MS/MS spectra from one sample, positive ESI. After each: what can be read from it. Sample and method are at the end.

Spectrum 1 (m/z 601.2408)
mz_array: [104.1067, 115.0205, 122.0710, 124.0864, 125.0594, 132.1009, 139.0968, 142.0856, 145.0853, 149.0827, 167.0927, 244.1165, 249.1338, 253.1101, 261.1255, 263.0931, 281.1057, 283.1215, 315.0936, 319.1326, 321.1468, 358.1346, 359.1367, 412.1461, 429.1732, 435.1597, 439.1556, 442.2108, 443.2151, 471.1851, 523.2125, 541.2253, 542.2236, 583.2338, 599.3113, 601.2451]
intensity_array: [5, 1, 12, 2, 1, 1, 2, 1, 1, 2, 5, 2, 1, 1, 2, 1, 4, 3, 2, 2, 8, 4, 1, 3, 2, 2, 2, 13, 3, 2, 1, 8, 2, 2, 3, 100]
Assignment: Small ions: 139.0968 C6H11N4+, 124.0864 C6H10N3+, 122.0710 C6H8N3+, 104.1067 C5H14NO+. Commonly read as 104.1067 (choline), though other structures fit. Retention time: 3.2 min.

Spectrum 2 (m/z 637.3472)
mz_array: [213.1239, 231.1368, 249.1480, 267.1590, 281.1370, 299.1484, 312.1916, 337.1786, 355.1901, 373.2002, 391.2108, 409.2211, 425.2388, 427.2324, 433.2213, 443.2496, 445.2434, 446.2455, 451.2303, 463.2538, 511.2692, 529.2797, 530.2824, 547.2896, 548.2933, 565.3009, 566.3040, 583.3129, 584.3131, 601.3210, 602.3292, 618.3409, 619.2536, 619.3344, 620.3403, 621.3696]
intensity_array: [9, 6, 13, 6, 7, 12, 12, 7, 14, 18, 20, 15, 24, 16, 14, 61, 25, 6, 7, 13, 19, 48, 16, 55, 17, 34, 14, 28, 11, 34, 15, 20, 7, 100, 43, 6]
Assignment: Mass differences fit H2O to 619.3344, 3 H2O to 583.3129. Retention time: 3.2 min.

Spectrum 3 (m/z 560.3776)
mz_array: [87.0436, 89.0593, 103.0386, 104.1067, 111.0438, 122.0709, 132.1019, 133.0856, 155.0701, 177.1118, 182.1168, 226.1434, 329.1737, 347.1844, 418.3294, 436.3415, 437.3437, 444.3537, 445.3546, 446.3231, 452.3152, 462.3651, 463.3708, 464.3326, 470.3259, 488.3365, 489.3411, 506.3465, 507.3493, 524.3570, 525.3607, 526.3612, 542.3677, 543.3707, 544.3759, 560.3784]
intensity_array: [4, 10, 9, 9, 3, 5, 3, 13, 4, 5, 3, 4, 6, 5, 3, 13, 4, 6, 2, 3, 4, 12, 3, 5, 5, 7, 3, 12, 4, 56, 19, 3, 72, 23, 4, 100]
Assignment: Likely formula C29H53NO9 ([M+H]+, ion C29H54NO9+). Retention time: 3.2 min.
Assigned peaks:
  m/z 560.3784 C29H54NO9+ (precursor)
  m/z 542.3677 C29H52NO8+ (H2O lost)
  m/z 524.3570 C29H50NO7+ (2 H2O lost)
  m/z 506.3465 C29H48NO6+ (3 H2O lost)
  m/z 488.3365 C29H46NO5+ (H8O4 lost)
  m/z 470.3259 C29H44NO4+ (H10O5 lost)
  m/z 436.3415 C26H46NO4+
  m/z 418.3294 C26H44NO3+
  m/z 226.1434 C12H20NO3+
  m/z 182.1168 C10H16NO2+
  m/z 177.1118 C8H17O4+
  m/z 155.0701 C8H11O3+
  m/z 132.1019 C6H14NO2+
  m/z 104.1067 C5H14NO+
  m/z 103.0386 C4H7O3+
  m/z 89.0593 C4H9O2+
  m/z 87.0436 C4H7O2+

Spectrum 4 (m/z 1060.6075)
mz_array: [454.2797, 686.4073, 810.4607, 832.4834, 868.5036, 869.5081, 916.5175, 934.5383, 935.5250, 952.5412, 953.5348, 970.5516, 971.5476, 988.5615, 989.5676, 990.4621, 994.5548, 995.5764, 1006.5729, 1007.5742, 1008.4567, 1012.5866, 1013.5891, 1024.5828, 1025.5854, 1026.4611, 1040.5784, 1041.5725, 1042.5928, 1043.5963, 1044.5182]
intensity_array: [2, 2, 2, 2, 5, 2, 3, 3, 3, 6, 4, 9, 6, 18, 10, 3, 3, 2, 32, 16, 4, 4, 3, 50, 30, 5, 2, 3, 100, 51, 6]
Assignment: Ion formula probably C53H90NO20+. This ion alone may not settle the call. Retention time: 3.3 min.
Assigned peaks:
  m/z 1043.5963 C53H89NO19+•
  m/z 1042.5928 C53H88NO19+ (H2O lost)
  m/z 1025.5854 C53H87NO18+•
  m/z 1024.5828 C53H86NO18+ (2 H2O lost)
  m/z 1012.5866 C52H86NO18+ (CH4O2 lost)
  m/z 1007.5742 C50H87O20+ (C3H3N lost)
  m/z 1006.5729 C53H84NO17+ (3 H2O lost)
  m/z 989.5676 C50H85O19+ (C3H5NO lost)
  m/z 988.5615 C53H82NO16+ (H8O4 lost)
  m/z 952.5412 C46H82NO19+
  m/z 868.5036 C45H74NO15+

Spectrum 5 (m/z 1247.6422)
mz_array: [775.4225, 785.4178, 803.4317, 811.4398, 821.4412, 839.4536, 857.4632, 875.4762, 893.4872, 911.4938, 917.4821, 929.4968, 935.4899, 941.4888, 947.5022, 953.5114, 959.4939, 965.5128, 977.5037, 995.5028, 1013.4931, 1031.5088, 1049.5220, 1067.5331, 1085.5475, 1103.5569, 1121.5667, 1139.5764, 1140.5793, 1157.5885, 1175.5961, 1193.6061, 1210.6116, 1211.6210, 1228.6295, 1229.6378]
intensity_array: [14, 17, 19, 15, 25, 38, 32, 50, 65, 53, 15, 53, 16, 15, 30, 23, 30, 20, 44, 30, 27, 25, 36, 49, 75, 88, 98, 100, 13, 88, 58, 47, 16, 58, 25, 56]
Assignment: Mass differences fit 2 H2O to 1211.6210, 3 H2O to 1193.6061. Retention time: 3.3 min.

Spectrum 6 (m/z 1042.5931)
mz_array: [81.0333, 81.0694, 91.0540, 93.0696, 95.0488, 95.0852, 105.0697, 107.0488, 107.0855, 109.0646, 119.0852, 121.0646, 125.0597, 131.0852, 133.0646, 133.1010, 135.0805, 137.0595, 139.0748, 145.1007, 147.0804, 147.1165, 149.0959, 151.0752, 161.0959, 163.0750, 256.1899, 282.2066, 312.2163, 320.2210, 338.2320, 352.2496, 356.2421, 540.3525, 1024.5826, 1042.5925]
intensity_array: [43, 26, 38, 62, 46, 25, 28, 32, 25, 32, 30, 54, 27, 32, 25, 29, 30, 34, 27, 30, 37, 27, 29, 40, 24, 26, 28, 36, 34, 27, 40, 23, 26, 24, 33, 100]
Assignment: Ion formula probably C53H88NO19+. Retention time: 3.4 min.
Assigned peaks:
  m/z 1042.5925 C53H88NO19+ (precursor)
  m/z 1024.5826 C53H86NO18+ (H2O lost)
  m/z 356.2421 C19H34NO5+
  m/z 338.2320 C19H32NO4+
  m/z 320.2210 C19H30NO3+
  m/z 312.2163 C17H30NO4+
  m/z 282.2066 C16H28NO3+
  m/z 256.1899 C14H26NO3+
  m/z 163.0750 C10H11O2+
  m/z 161.0959 C11H13O+
  m/z 151.0752 C9H11O2+
  m/z 149.0959 C10H13O+
  m/z 147.1165 C11H15+
  m/z 147.0804 C10H11O+
  m/z 145.1007 C11H13+
  m/z 139.0748 C8H11O2+
  m/z 137.0595 C8H9O2+
  m/z 135.0805 C9H11O+
  m/z 133.0646 C9H9O+
  m/z 131.0852 C10H11+
  m/z 125.0597 C7H9O2+
  m/z 121.0646 C8H9O+
  m/z 119.0852 C9H11+
  m/z 109.0646 C7H9O+
  m/z 107.0855 C8H11+
  m/z 107.0488 C7H7O+
  m/z 105.0697 C8H9+
  m/z 95.0852 C7H11+
  m/z 95.0488 C6H7O+
  m/z 93.0696 C7H9+
  m/z 91.0540 C7H7+
  m/z 81.0694 C6H9+
  m/z 81.0333 C5H5O+

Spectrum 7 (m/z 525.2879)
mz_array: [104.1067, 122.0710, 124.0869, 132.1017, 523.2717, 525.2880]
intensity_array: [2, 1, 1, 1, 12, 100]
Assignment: Composition C22H46NaO12+; not identified further. This ion alone may not settle the call. Retention time: 3.4 min.

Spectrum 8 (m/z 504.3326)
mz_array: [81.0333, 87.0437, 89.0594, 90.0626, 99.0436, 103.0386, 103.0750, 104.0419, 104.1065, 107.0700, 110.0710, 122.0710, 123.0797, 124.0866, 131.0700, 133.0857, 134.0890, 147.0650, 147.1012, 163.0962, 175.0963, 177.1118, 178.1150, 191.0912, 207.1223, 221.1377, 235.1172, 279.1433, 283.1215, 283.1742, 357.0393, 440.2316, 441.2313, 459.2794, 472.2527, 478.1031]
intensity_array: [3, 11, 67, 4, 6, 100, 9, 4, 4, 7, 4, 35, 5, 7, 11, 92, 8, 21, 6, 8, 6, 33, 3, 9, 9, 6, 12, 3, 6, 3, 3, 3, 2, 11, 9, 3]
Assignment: Small ions: 131.0700 C6H11O3+, 124.0866 C6H10N3+, 122.0710 C6H8N3+, 107.0700 C4H11O3+, 103.0386 C4H7O3+, 89.0594 C4H9O2+, 87.0437 C4H7O2+. Commonly read as 89.0594 (polyethylene glycol unit), though other structures fit. Candidate ion formulas, none certain: C29H46NO6+ (79% of fragment height). Retention time: 3.5 min.

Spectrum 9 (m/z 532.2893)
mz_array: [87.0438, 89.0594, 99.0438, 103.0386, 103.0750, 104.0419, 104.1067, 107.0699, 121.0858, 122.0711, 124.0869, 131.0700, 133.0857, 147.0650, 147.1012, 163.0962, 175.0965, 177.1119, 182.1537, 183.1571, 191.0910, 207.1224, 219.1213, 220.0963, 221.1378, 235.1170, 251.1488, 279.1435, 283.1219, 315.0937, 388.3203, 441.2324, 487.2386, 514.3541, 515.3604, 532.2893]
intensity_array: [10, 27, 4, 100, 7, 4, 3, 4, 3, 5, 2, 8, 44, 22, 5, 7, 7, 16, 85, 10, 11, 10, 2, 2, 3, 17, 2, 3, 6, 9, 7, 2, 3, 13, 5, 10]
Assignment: Small ions: 131.0700 C6H11O3+, 122.0711 C6H8N3+, 103.0386 C4H7O3+, 89.0594 C4H9O2+, 87.0438 C4H7O2+. Commonly read as 89.0594 (polyethylene glycol unit), though other structures fit. Candidate ion formulas, none certain: C29H42NO8+ (86% of fragment height). Retention time: 3.6 min.

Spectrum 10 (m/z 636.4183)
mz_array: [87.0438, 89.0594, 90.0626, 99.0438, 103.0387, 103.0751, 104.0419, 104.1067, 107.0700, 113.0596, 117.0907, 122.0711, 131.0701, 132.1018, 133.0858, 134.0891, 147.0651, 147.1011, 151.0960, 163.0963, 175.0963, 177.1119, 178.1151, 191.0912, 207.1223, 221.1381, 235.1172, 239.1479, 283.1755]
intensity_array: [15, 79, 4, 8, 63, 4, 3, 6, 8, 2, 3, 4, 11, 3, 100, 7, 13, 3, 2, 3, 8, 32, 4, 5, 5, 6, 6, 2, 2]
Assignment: Likely formula C28H58O14 ([M+NH4]+, ion C28H62NO14+). Retention time: 3.7 min.
Chance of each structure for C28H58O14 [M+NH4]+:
  CCOCCOCCOCCOCCOCCOCCOCCOCCOCCOCCOCCOCCOCCO: 0.19
  OCCOCCOCCOCCOCCOCCOCCCCOCCOCCOCCOCCOCCOCCO (in silico): 0.13
  none of these: 0.68
Assigned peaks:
  m/z 235.1172 C10H19O6+
  m/z 221.1381 C10H21O5+
  m/z 207.1223 C9H19O5+
  m/z 191.0912 C8H15O5+
  m/z 177.1119 C8H17O4+
  m/z 175.0963 C8H15O4+
  m/z 147.0651 C6H11O4+
  m/z 131.0701 C6H11O3+
  m/z 107.0700 C4H11O3+
  m/z 103.0387 C4H7O3+
  m/z 99.0438 C5H7O2+
  m/z 89.0594 C4H9O2+
  m/z 87.0438 C4H7O2+

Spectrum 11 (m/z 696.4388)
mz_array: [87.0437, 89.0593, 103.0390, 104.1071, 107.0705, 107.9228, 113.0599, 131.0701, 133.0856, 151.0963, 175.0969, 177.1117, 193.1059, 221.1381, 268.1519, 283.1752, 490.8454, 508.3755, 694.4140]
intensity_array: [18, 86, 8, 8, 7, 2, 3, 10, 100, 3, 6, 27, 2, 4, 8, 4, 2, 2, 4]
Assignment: [M+NH4]+ of C30H62O16, probably HO-PEG15-OH, OCCOCCOCCOCCOCCOCCOCCOCCOCCOCCOCCOCCOCCOCCOCCO. Retention time: 3.7 min.
Chance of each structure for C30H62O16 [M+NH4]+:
  HO-PEG15-OH, OCCOCCOCCOCCOCCOCCOCCOCCOCCOCCOCCOCCOCCOCCOCCO: 0.87
  none of these: 0.13
Assigned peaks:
  m/z 177.1117 C8H17O4+ (piece *CCOCCOCCOCCO)
  m/z 175.0969 C8H15O4+
  m/z 131.0701 C6H11O3+
  m/z 107.0705 C4H11O3+ (piece *OCCOCCO)
  m/z 103.0390 C4H7O3+
  m/z 89.0593 C4H9O2+ (piece *CCOCCO)
  m/z 87.0437 C4H7O2+

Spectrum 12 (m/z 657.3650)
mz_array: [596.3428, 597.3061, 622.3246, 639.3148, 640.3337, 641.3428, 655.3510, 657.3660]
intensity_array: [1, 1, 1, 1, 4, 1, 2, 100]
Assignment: Ion formula probably C28H58NaO15+. This ion alone may not settle the call. Retention time: 3.8 min.

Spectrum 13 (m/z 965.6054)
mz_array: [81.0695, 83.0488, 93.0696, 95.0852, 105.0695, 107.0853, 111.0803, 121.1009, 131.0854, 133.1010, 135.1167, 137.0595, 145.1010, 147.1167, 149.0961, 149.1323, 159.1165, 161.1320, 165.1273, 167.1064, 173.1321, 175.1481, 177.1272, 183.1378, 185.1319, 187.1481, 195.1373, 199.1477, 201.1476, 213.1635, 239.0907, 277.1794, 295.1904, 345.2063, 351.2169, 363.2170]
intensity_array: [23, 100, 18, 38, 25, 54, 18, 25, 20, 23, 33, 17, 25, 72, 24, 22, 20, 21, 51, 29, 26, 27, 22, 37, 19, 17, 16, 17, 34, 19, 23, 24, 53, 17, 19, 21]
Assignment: Small ions: 173.1321 C13H17+, 165.1273 C11H17O+, 161.1320 C12H17+, 159.1165 C12H15+, 149.1323 C11H17+, 149.0961 C10H13O+, 147.1167 C11H15+, 145.1010 C11H13+, 135.1167 C10H15+, 131.0854 C10H11+, 121.1009 C9H13+, 111.0803 C7H11O+, 107.0853 C8H11+, 105.0695 C8H9+, 95.0852 C7H11+, 93.0696 C7H9+, 81.0695 C6H9+. Retention time: 3.8 min.

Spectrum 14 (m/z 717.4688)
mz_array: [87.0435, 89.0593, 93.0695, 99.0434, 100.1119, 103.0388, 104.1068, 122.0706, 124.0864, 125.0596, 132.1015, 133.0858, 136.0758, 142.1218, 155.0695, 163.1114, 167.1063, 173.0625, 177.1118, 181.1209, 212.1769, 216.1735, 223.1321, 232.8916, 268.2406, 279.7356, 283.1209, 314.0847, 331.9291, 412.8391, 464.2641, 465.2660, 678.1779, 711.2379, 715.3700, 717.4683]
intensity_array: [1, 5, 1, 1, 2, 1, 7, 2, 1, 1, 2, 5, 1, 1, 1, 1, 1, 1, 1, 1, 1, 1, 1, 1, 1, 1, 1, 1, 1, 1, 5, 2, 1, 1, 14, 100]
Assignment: Small ions: 122.0706 C6H8N3+, 104.1068 C5H14NO+, 100.1119 C6H14N+, 89.0593 C4H9O2+, 87.0435 C4H7O2+. Commonly read as 104.1068 (choline), 89.0593 (polyethylene glycol unit), though other structures fit. Retention time: 3.8 min.

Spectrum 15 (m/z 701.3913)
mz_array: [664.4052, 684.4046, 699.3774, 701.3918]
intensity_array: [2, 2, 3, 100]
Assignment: Composition C30H62NaO16+; not identified further. This ion alone may not settle the call. Retention time: 3.9 min.

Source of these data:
Organism: Ostreopsis
Instrument: LTQ Orbitrap Elite
Method: HCD 25 fragmentation
Material: culture supernatant
Extract: PPL solid phase extraction at pH 8
Data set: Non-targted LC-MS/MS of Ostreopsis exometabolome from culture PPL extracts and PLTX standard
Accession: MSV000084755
